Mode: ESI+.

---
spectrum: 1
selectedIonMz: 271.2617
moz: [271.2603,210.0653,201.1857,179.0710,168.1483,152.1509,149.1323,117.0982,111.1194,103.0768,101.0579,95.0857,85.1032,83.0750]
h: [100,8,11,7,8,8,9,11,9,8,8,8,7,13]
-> Likely formula C17H34O2 ([M+H]+, ion C17H35O2+). Retention 8.4 min.

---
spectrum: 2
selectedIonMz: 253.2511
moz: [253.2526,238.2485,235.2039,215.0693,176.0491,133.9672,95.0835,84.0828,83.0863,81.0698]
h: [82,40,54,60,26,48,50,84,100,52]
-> Tentative composition C17H33O+. This ion alone may not settle the call. Some main peaks are unassigned, so the spectrum may be mixed. Retention 8.4 min.

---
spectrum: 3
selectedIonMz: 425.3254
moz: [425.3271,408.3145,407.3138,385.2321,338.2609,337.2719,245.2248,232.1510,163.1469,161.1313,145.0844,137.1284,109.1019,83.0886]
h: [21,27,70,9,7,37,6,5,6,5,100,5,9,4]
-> Tentative composition C25H45O5+. Retention 8.5 min.
Fragment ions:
  145.0844: C7H13O3+
  161.1313: C12H17+
  163.1469: C12H19+
  245.2248: C18H29+
  337.2719: C21H37O3+ (C4H8O2 lost)
  407.3138: C25H43O4+ (H2O lost)
  425.3271: C25H45O5+ (precursor)

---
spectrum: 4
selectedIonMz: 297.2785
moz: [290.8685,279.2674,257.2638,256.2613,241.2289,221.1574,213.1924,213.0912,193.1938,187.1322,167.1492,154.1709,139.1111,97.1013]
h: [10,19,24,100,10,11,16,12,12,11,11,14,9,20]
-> Tentative composition C19H37O2+. Some main peaks are unassigned, so the spectrum may be mixed. Retention 8.6 min.

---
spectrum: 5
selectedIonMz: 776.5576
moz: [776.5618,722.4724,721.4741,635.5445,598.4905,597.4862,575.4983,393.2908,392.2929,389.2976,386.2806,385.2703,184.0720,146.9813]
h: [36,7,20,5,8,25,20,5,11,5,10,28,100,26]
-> Tentative composition C45H79NO7P+. Confidence 0.53. Retention 8.7 min.
Fragment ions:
  184.0720: C5H15NO4P+
  575.4983: C37H67O4+
  776.5618: C45H79NO7P+ (precursor)

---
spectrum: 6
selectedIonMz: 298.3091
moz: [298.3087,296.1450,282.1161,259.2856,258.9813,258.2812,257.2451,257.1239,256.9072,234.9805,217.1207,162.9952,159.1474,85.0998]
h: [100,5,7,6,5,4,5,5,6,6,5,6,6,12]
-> The ion is C19H40NO+. Retention 9.1 min.

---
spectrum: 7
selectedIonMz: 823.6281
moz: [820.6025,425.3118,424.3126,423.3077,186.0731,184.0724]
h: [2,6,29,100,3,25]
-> Tentative composition C46H88NaO10+. Confidence 0.81. Retention 9.1 min.
Fragment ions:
  184.0724: C9H12O4+•
  425.3118: C21H45O8+

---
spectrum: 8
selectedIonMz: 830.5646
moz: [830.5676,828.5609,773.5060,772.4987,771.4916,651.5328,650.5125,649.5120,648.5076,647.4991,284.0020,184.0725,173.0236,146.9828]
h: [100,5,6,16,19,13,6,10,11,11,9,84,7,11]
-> Likely formula C48H82NO9P ([M+H-H2O]+, ion C48H81NO8P+). Confidence 0.75. Retention 9.2 min.
Fragment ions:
  146.9828: C4H4O4P+
  184.0725: C5H15NO4P+
  771.4916: C45H72O8P+ (C3H9N lost)
  772.4987: C45H73O8P+•
  773.5060: C45H74O8P+ (C3H7N lost)
  830.5676: C48H81NO8P+ (precursor)

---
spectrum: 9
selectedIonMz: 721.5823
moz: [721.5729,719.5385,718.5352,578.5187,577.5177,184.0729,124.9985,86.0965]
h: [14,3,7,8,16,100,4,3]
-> Likely formula C39H81N2O7P ([M+H]+, ion C39H82N2O7P+). A better scan would help confirm this. Confidence 0.77. Retention 9.7 min.
Fragment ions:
  184.0729: C5H15NO4P+

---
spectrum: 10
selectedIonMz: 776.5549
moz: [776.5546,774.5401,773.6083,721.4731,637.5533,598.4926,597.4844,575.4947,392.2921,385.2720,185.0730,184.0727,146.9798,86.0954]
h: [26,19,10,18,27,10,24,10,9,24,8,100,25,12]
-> Tentative composition C45H79NO7P+. A better scan would help confirm this. Confidence 0.73. Retention 9.7 min.
Fragment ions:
  86.0954: C5H12N+
  184.0727: C5H15NO4P+
  637.5533: C43H73O3+
  776.5546: C45H79NO7P+ (precursor)

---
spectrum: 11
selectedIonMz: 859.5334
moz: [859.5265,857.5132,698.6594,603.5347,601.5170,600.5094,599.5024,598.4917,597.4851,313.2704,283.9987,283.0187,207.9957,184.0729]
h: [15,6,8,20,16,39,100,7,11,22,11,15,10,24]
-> Likely formula C45H79O13P ([M+H]+, ion C45H80O13P+). Confidence 0.75. Retention 10.1 min.
Fragment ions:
  184.0729: C9H12O4+•
  283.0187: C8H12O9P+
  313.2704: C19H37O3+
  599.5024: C39H67O4+
  600.5094: C39H68O4+•
  601.5170: C39H69O4+
  603.5347: C39H71O4+
  859.5265: C45H80O13P+ (precursor)

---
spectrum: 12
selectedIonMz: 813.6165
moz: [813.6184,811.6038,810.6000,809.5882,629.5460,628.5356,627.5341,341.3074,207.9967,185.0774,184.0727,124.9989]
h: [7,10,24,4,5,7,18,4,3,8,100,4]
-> Likely the lipid PC 38:3 (C46H86NO8P, [M+H]+). The selected precursor is its M+1 isotope peak. Confidence 0.85. Retention 10.3 min.

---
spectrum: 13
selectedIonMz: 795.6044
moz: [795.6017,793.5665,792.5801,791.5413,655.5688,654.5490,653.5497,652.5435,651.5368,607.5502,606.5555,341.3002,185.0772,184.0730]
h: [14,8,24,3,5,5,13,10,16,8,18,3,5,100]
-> Tentatively the lipid PC O-38:5 (C46H84NO7P, [M+H]+). The selected precursor is its M+1 isotope peak. Confidence 0.61. Retention 10.3 min.

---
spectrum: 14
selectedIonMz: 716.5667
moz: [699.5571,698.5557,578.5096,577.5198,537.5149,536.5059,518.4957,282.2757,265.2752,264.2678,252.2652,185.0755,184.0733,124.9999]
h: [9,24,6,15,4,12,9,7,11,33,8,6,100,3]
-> Losses from the precursor: H2O to 698.5557, C6H12O6 to 536.5059. Formula: undetermined. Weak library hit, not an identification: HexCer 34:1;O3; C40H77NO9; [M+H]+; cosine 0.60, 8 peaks. Retention 10.5 min.

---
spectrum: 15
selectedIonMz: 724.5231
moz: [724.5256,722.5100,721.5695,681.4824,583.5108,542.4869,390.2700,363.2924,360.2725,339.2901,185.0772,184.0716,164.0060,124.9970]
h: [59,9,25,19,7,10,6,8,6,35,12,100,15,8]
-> Tentative composition C41H75NO7P+. Confidence 0.65. Retention 10.5 min.
Fragment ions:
  184.0716: C5H15NO4P+
  681.4824: C39H70O7P+ (C2H5N lost)
  724.5256: C41H75NO7P+ (precursor)

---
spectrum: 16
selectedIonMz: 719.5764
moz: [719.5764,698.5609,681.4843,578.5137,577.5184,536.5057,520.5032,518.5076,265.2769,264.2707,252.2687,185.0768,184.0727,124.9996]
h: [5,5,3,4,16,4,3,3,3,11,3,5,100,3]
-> Likely the lipid PC O-32:1 (C40H80NO7P, [M+H]+). The selected precursor is its M+1 isotope peak. Confidence 0.73. Retention 10.8 min.

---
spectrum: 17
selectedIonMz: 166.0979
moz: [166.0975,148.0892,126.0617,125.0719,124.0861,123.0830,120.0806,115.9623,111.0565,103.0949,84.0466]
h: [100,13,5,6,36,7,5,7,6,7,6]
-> Tentative composition C8H12N3O+. A better scan would help confirm this. Retention 10.8 min.

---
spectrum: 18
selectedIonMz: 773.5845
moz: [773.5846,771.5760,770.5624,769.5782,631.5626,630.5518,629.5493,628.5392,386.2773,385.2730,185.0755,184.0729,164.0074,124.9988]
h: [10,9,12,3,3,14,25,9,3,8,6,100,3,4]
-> Tentative composition C43H83NO8P+. Retention 10.8 min.

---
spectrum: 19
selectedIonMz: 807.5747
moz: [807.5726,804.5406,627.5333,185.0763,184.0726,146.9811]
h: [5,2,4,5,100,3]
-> Likely the lipid PC 38:6 (C46H80NO8P, [M+H]+). The selected precursor is its M+1 isotope peak. Confidence 0.71. Retention 11.1 min.

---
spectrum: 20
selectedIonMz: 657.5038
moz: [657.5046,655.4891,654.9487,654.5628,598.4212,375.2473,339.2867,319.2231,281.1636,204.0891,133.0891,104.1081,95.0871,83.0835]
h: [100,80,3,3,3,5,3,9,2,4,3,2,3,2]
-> The ion is C39H70NaO6+. Retention 11.6 min.

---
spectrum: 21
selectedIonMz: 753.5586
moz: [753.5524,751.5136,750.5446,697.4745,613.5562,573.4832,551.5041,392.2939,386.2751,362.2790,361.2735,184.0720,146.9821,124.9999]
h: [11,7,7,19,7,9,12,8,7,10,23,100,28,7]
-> The ion is C43H79NO7P+. The selected precursor is its M+1 isotope peak. Confidence 0.92. Retention 11.7 min.

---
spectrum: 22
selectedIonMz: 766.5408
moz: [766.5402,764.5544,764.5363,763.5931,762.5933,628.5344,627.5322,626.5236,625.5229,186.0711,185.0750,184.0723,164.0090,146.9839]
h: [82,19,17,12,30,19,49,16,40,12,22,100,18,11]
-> Tentative composition C43H77NO8P+. A better scan would help confirm this. Confidence 0.63. Retention 12.2 min.
Fragment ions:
  146.9839: C4H4O4P+
  164.0090: C4H7NO4P+
  184.0723: C5H15NO4P+
  627.5322: C41H71O4+
  766.5402: C43H77NO8P+ (precursor)

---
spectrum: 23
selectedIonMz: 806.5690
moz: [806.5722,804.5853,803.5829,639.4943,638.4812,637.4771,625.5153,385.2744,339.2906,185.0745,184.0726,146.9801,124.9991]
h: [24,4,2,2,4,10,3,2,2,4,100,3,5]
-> Likely formula C46H80NO8P ([M+H]+, ion C46H81NO8P+). Class: Glycerophospholipids. A better scan would help confirm this. Confidence 0.83. Retention 12.4 min.
Fragment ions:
  124.9991: C2H6O4P+
  184.0726: C5H15NO4P+
  806.5722: C46H81NO8P+ (precursor)

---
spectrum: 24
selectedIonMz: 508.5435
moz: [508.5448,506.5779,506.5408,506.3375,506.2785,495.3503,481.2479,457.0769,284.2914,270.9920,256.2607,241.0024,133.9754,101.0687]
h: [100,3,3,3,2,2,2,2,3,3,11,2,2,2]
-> Tentative composition C34H70NO+. Retention 13.6 min.

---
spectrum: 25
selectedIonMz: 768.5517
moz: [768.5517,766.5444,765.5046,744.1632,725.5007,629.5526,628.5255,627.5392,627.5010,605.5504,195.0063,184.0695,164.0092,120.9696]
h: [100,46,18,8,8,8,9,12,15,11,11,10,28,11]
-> Tentative composition C41H80NNaO8P+. Retention 14.4 min.

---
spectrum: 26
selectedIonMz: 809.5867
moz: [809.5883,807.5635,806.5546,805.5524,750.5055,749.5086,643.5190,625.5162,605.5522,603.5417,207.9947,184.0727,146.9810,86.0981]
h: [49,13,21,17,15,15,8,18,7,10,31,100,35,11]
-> Likely the lipid PC 38:5 (C46H82NO8P, [M+H]+). The selected precursor is its M+1 isotope peak. Confidence 0.70. Retention 14.5 min.

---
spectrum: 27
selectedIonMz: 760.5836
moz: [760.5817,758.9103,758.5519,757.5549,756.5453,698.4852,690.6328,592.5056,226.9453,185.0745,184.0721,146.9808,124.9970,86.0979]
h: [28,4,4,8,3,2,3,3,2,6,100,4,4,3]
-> Likely formula C42H82NO8P ([M+H]+, ion C42H83NO8P+). Class: Glycerophospholipids. A better scan would help confirm this. Confidence 0.87. Retention 14.6 min.
Fragment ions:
  184.0721: C5H15NO4P+
  760.5817: C42H83NO8P+ (precursor)

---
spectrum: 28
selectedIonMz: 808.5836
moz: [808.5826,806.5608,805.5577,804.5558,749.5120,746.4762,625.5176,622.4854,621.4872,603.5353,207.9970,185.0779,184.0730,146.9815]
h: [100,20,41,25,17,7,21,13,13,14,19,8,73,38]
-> Likely the lipid PC 38:5 (C46H82NO8P, [M+H]+). Retention 14.6 min.

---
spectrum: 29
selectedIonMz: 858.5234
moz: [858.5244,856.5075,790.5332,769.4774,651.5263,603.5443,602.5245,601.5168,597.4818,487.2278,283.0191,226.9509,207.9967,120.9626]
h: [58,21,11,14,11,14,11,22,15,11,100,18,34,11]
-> Tentatively the lipid PS 40:6 (C46H78NO10P, [M+Na]+). Confidence 0.58. Retention 14.7 min.
Fragment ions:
  207.9967: C3H8NNaO6P+
  858.5244: C46H78NNaO10P+ (precursor)

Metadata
Organism: Mus musculus
Acquired on: maXis
Health: autism spectrum disorder model
Title: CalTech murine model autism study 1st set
